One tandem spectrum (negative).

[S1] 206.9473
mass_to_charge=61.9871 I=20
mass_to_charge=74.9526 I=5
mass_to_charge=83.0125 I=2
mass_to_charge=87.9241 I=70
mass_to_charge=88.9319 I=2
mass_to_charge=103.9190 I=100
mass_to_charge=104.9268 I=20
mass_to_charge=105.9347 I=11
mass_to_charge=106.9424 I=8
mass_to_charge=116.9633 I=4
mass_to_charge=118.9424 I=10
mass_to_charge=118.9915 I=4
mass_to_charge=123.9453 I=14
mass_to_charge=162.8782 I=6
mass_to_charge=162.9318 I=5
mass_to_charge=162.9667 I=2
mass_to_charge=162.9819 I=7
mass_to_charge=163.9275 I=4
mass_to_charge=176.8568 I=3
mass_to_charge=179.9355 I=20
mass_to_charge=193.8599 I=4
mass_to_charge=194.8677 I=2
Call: Reads as inorganic or metal-containing ion. Confidence 0.65. The spectrum may be mixed. It comes off at 11 s. Collision energy 40.

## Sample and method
Species: Edwardsiella tarda
Instrument: Agilent 6470A
Treatment: control (no arginine)
Time: 5 h
Strain: ATCC 15947
Medium: M9 minimal medium
Material: Bacterial cells
Sample: sample source: Wild-type
Data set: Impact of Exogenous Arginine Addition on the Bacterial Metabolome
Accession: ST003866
